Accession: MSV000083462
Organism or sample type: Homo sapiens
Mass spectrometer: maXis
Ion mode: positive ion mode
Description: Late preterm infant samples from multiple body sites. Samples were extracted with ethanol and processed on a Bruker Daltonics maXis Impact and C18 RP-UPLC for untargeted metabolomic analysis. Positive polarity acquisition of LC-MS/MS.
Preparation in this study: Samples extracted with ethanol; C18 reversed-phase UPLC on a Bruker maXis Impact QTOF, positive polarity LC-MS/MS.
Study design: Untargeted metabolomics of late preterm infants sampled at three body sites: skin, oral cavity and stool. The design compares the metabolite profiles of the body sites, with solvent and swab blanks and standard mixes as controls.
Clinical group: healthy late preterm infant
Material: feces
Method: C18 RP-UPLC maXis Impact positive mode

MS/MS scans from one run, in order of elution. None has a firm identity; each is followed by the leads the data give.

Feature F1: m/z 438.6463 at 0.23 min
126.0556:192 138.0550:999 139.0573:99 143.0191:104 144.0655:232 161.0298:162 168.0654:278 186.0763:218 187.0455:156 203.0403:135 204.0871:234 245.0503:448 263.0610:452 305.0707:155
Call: Small ions: 168.0654 C8H10NO3+, 144.0655 C6H10NO3+, 138.0550 C7H8NO2+. No confident formula. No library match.

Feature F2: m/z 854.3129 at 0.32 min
126.0552:63[C6H8NO2+] 138.0553:132[C7H8NO2+] 168.0655:159[C8H10NO3+] 186.0759:209[C8H12NO4+] 204.0865:999[C8H14NO5+] 205.0895:88 366.1396:378[C14H24NO10+] 367.1434:72 511.1633:355[C20H31O15+] 512.1964:216[C20H34NO14+] 513.1995:49
Call: [M+H]+ of C32H55NO25; probably Glycan LNFP I, CC(=O)NC1C(OC2C(O)C(CO)OC(OC3C(CO)OC(O)C(O)C3O)C2O)OC(CO)C(O)C1OC1OC(CO)C(O)C(O)C1OC1OC(C)C(O)C(O)C1O or a near isomer. Another ion of the same compound would help confirm this. Estimated probability 0.75.

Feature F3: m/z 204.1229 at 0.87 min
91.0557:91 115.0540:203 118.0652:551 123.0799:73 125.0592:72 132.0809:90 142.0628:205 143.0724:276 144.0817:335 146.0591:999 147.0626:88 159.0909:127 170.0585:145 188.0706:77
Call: Tentative composition C9H18NO4+. This spectrum alone may not be enough to confirm it. Much of the strong signal is not assigned to this ion.

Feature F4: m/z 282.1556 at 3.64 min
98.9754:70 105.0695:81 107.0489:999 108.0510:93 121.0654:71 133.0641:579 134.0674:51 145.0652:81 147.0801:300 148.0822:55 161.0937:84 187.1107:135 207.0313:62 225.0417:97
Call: Small ions: 107.0489 C7H7O+, 105.0695 C8H9+. No confident formula. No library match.

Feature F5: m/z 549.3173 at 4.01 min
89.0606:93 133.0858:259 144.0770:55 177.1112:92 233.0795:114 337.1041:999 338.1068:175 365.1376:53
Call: Small ions: 133.0858 C6H13O3+. Commonly read as 133.0858 (polyethylene glycol unit), though other structures fit. Formula candidates: C26H49N2O8S+ 0.09. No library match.

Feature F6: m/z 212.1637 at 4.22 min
77.0391:74[C6H5+] 93.0678:49 95.0507:99 105.0341:999[C7H5O+] 106.0373:43 149.0600:451 185.0850:45 201.0773:76 203.0949:71
Call: Tentative composition C12H22NO2+. This spectrum alone may not be enough to confirm it. Estimated probability 0.72.

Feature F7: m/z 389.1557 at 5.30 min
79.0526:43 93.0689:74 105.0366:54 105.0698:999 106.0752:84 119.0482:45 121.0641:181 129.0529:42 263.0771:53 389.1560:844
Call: Small ions: 105.0698 C8H9+, 93.0689 C7H9+. No confident formula. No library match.

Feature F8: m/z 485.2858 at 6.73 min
98.9846:60[H4O4P+] 105.0329:74[C7H5O+] 155.0097:136[C3H8O5P+] 163.0738:52 173.0192:71 313.2721:999[C19H37O3+] 314.2759:237 401.1658:42 419.1742:126 437.1884:101
Call: Probably LPG 16:0, C22H45O9P, as [M+H]+. Estimated probability 0.90.

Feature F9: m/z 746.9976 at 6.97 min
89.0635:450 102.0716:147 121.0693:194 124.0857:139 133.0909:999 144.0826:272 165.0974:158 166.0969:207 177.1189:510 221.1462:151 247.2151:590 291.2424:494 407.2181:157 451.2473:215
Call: Small ions: 166.0969 C8H12N3O+, 124.0857 C6H10N3+. No confident formula. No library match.

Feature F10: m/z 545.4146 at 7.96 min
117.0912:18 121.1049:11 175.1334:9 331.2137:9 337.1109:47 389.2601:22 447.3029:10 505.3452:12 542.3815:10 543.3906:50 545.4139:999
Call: Tentative composition C32H58NaO5+. Another ion of the same compound would help confirm this.
